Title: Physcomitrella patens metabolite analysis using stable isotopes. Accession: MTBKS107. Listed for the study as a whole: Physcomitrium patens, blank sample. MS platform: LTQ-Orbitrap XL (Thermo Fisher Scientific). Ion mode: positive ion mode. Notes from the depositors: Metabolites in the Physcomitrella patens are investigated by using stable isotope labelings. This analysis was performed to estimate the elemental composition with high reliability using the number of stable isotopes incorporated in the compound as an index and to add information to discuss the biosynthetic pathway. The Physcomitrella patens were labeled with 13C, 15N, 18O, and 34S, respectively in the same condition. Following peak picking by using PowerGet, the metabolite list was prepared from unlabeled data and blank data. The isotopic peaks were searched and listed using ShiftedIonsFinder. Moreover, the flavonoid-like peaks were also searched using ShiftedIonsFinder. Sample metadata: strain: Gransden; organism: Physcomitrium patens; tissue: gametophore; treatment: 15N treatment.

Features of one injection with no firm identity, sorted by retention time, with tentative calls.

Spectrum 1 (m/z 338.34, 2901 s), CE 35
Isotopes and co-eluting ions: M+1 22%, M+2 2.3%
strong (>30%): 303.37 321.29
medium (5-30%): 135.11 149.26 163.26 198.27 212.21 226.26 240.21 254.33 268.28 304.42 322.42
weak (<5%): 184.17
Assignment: Best ion formula, uncertain: C22H44NO+. This spectrum alone may not be enough to confirm it.

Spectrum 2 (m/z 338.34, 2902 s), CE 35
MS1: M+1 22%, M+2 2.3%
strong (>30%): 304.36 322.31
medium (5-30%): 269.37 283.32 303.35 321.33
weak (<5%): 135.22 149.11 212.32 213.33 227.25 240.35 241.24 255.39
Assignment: Best ion formula, uncertain: C22H44NO+. This spectrum alone may not be enough to confirm it.

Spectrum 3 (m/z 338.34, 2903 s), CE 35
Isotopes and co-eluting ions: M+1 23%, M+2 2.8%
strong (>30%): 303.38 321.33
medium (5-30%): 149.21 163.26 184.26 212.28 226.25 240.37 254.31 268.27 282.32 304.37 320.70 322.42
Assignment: Best ion formula, uncertain: C22H44NO+. This spectrum alone may not be enough to confirm it.

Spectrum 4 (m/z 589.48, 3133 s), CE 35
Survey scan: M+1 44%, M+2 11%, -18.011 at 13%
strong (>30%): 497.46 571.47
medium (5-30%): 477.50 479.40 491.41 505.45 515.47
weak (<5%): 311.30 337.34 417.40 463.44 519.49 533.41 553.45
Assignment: Best ion formula, uncertain: C37H65O5+. This spectrum alone may not be enough to confirm it. Confidence 0.62.

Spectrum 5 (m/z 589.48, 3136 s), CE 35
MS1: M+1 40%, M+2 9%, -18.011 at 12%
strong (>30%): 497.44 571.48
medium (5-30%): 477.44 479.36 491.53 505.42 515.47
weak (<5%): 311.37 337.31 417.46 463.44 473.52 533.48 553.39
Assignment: Best ion formula, uncertain: C37H65O5+. This spectrum alone may not be enough to confirm it.

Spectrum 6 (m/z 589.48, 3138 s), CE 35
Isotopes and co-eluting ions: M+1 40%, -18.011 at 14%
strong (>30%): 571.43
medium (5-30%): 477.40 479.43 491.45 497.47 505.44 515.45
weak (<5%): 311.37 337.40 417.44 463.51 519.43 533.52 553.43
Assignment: Best ion formula, uncertain: C37H65O5+. This spectrum alone may not be enough to confirm it.

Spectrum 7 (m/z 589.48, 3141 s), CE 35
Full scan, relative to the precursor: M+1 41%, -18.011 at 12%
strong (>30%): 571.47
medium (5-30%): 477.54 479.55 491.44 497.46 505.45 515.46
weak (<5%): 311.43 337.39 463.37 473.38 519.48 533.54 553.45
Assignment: Best ion formula, uncertain: C37H65O5+. This spectrum alone may not be enough to confirm it. Confidence 0.65.

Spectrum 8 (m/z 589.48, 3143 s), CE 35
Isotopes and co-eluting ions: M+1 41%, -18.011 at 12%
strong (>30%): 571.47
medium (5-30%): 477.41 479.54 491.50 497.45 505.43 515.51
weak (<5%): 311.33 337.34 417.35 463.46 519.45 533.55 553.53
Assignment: Best ion formula, uncertain: C37H65O5+. This spectrum alone may not be enough to confirm it. Confidence 0.66.

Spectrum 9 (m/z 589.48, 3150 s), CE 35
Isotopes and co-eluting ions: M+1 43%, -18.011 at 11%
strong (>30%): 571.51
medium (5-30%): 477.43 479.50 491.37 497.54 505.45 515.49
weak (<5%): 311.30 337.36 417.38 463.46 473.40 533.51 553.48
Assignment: Best ion formula, uncertain: C37H65O5+. This spectrum alone may not be enough to confirm it.

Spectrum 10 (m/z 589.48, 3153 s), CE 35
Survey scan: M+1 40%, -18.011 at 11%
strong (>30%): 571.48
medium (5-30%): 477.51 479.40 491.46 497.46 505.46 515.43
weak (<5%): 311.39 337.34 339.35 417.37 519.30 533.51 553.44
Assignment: Best ion formula, uncertain: C37H65O5+. This spectrum alone may not be enough to confirm it.

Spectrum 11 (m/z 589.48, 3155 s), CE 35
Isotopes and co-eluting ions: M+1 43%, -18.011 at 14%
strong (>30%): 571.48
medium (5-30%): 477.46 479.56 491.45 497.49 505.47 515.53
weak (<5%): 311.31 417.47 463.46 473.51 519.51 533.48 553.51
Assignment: Best ion formula, uncertain: C37H65O5+. This spectrum alone may not be enough to confirm it.

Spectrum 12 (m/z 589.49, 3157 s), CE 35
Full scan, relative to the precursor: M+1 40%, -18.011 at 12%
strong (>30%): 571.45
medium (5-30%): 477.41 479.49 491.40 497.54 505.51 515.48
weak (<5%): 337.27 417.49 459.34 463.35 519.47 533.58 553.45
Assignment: Best ion formula, uncertain: C37H65O5+. This spectrum alone may not be enough to confirm it.

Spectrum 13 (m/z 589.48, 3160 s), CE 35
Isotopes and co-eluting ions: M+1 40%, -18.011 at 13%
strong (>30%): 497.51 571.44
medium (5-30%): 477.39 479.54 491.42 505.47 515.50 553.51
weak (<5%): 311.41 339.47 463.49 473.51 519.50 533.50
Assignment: Best ion formula, uncertain: C37H65O5+. This spectrum alone may not be enough to confirm it.

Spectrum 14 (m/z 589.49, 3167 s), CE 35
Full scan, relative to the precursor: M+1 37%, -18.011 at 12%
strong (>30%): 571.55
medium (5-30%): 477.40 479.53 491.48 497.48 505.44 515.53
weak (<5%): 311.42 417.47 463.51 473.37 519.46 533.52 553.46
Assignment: Best ion formula, uncertain: C37H65O5+. This spectrum alone may not be enough to confirm it.

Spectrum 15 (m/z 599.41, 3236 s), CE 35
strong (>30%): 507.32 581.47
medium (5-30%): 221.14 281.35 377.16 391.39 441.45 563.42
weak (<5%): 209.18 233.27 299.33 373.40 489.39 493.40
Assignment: Best ion formula, uncertain: C40H55O4+. This spectrum alone may not be enough to confirm it.

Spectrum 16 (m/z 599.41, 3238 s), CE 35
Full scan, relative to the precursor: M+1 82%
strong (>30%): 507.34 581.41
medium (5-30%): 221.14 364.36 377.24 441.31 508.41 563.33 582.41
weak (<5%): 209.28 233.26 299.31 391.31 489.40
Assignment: Best ion formula, uncertain: C40H55O4+. This spectrum alone may not be enough to confirm it.

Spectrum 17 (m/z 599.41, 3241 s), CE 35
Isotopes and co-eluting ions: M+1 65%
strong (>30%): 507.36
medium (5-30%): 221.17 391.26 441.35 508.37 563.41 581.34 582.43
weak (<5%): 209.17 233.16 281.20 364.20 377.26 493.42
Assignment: Best ion formula, uncertain: C40H55O4+. This spectrum alone may not be enough to confirm it. Confidence 0.70.

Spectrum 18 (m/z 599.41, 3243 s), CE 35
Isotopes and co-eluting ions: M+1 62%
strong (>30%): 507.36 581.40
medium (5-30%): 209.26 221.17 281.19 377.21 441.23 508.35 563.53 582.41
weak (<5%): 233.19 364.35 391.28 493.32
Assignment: Best ion formula, uncertain: C40H55O4+. This spectrum alone may not be enough to confirm it. Confidence 0.72.

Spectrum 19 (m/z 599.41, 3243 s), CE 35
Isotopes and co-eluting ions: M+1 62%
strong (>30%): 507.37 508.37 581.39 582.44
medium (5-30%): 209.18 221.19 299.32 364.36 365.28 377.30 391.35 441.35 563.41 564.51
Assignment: Best ion formula, uncertain: C40H55O4+. This spectrum alone may not be enough to confirm it. Confidence 0.54.

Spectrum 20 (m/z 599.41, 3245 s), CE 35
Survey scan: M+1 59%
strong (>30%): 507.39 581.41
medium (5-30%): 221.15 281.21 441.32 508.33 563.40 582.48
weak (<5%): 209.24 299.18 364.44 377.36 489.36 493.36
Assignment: Best ion formula, uncertain: C40H55O4+. This spectrum alone may not be enough to confirm it.

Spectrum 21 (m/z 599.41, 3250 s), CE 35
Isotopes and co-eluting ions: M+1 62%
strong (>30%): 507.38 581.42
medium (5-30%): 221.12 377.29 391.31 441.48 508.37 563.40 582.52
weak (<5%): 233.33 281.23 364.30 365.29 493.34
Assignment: Best ion formula, uncertain: C40H55O4+. This spectrum alone may not be enough to confirm it. Confidence 0.58.

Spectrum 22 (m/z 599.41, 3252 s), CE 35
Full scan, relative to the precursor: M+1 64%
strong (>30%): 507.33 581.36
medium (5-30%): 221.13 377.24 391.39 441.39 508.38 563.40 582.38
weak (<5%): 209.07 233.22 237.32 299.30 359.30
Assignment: Best ion formula, uncertain: C40H55O4+. This spectrum alone may not be enough to confirm it.

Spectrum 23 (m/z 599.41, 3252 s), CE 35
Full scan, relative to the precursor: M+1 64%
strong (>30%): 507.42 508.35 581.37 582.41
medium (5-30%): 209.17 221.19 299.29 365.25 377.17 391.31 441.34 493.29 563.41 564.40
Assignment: Best ion formula, uncertain: C40H55O4+. This spectrum alone may not be enough to confirm it.

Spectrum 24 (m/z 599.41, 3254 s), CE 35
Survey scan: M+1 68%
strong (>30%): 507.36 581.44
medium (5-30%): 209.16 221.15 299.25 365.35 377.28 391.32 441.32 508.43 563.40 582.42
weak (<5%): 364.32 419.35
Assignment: Best ion formula, uncertain: C40H55O4+. This spectrum alone may not be enough to confirm it. Confidence 0.71.

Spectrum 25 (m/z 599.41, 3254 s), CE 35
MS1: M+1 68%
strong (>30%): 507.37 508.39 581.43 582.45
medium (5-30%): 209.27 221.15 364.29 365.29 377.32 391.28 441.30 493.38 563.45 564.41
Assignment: Best ion formula, uncertain: C40H55O4+. This spectrum alone may not be enough to confirm it.

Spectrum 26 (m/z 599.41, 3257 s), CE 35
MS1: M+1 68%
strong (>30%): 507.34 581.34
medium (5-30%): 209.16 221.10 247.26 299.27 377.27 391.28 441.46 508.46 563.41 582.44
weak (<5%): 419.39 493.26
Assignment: Best ion formula, uncertain: C40H55O4+. This spectrum alone may not be enough to confirm it.

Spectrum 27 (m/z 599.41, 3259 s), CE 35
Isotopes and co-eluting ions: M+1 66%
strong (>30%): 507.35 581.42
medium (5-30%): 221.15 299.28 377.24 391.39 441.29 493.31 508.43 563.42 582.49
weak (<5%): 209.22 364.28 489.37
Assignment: Best ion formula, uncertain: C40H55O4+. This spectrum alone may not be enough to confirm it.

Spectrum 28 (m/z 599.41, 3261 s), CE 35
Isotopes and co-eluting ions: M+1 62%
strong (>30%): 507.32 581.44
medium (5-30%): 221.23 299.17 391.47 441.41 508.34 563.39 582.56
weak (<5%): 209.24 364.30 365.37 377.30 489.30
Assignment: Best ion formula, uncertain: C40H55O4+. This spectrum alone may not be enough to confirm it.

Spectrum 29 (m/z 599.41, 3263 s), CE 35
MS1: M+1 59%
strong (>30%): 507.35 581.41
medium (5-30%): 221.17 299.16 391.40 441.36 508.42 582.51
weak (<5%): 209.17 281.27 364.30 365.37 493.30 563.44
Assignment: Best ion formula, uncertain: C40H55O4+. This spectrum alone may not be enough to confirm it. Confidence 0.72.
